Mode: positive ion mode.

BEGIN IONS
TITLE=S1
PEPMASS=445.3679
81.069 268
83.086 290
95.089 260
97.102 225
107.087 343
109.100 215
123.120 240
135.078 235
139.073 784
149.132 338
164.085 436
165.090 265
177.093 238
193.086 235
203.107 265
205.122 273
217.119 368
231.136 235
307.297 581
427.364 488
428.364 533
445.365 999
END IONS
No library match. Formula: undetermined. Small ions: 149.132 C11H17+, 97.102 C7H13+, 83.086 C6H11+. Observed at 464 s.

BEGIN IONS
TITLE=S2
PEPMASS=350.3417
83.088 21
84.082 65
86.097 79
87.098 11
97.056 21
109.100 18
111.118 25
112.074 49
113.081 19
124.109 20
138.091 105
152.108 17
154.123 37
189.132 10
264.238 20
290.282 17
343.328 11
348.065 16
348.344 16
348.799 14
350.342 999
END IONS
Best ion formula, uncertain: C23H44NO+. Observed at 466 s.

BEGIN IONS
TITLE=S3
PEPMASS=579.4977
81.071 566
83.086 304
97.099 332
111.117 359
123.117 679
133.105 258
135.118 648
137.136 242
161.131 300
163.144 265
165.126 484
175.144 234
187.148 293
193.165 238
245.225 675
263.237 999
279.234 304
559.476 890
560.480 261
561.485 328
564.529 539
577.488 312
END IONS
Best ion formula, uncertain: C36H67O5+. Observed at 466 s.

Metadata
Sample origin: Homo sapiens
MS platform: maXis
Study design: Fecal samples from American Gut Project participants, a subset chosen for high or low plant consumption.
Preparation in this study: Fecal samples extracted with ethanol; C18 reversed-phase UPLC on a Bruker maXis Impact, positive-mode LC-MS/MS.
Sample metadata: material: feces; method: C18 RP-UPLC, Bruker maXis Impact, positive mode; extract: ethanol
Project: AGP high/low plant consumption subset
